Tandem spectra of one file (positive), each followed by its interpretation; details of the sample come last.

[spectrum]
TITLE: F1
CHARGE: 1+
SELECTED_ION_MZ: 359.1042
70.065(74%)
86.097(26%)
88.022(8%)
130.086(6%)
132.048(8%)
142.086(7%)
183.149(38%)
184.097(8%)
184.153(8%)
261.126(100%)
Tentatively Phosphopantetheine, CC(C)(COP(=O)(O)O)C(O)C(=O)NCCC(=O)NCCS (C11H23N2O7PS, [M+H]+). Likely class: Organic phosphoric acids and derivatives. Retention time: 0.5 min.
Annotated peaks: 70.065: C4H8N+ | 86.097: C5H12N+ | 88.022: C3H6NS+ | 130.086: C6H12NO2+ | 132.048: C5H10NOS+ | 142.086: C7H12NO2+ | 183.149: C10H19N2O+ | 184.097: C9H14NO3+ | 261.126: C11H21N2O3S+ loss of H3PO4
Chance of each structure for C11H23N2O7PS [M+H]+: Phosphopantetheine, CC(C)(COP(=O)(O)O)C(O)C(=O)NCCC(=O)NCCS 0.69 | 4'-Phosphopantetheine, CC(C)(COO[PH](=O)O)C(O)C(=O)NCCC(=O)NCCS 0.08 | other 0.23

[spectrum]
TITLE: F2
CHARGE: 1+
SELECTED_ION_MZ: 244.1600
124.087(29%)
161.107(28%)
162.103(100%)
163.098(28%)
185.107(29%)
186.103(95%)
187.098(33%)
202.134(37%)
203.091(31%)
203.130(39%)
Small ions: 124.087 C6H10N3+. Retention time: 11.8 min.

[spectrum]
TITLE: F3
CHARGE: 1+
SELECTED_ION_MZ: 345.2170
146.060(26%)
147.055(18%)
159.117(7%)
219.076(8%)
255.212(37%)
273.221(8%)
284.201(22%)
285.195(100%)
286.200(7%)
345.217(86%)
Likely formula C20H28N2O3 ([M+H]+, ion C20H29N2O3+). A better scan would help confirm this. Retention time: 5.1 min.
Annotated peaks: 146.060: C9H8NO+ | 147.055: C8H7N2O+ | 159.117: C12H15+ | 219.076: C11H11N2O3+ | 255.212: C19H27+ loss of CH2N2O3 | 273.221: C19H29O+ loss of CN2O2 | 284.201: C19H26NO+ loss of CH3NO2 | 285.195: C18H25N2O+ loss of C2H4O2 | 345.217: precursor

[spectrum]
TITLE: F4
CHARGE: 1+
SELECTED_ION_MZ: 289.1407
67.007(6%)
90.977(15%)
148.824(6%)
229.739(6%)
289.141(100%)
Best ion formula, uncertain: C15H22NaO4+. Another ion of the same compound would help confirm this. Retention time: 3.0 min.

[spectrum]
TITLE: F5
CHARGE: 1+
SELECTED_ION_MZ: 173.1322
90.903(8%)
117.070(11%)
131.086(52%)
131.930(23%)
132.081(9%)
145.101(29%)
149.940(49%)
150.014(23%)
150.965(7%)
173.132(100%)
Composition C13H17+; not identified further. Retention time: 4.5 min.

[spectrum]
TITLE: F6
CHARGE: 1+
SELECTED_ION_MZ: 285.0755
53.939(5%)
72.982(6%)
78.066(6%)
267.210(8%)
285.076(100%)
Composition C16H13O5+; not identified further. A better scan would help confirm this. Retention time: 3.8 min.

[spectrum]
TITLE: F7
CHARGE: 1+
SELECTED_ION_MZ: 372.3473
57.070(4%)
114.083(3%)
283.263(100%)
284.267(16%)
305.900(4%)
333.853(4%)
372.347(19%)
[M]+ of C22H46NO3; probably 2-hexadecanoyloxyethyl-(2-hydroxyethyl)-dimethylazanium, CCCCCCCCCCCCCCCC(=O)OCC[N+](C)(C)CCO or a near isomer. Retention time: 7.1 min.
Annotated peaks: 283.263: C18H35O2+ loss of C4H11NO | 372.347: precursor
Chance of each structure for C22H46NO3 [M]+: 2-hexadecanoyloxyethyl-(2-hydroxyethyl)-dimethylazanium, CCCCCCCCCCCCCCCC(=O)OCC[N+](C)(C)CCO 0.79 | other 0.21

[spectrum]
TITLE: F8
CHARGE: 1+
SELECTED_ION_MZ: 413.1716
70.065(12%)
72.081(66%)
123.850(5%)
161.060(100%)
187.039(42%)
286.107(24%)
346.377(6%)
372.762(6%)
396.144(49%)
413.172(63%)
Small ions: 72.081 C4H10N+, 70.065 C4H8N+. Ranked ion formulas (unconfirmed): C22H25N2O6+ (85% of fragment height). Retention time: 2.3 min.

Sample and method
Sample origin: Rattus
Instrument: Q Exactive
Preparation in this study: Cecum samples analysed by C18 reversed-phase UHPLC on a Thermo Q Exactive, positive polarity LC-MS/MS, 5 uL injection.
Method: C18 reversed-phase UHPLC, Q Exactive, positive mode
Material: cecum
Title: SEED - Rat Cecum
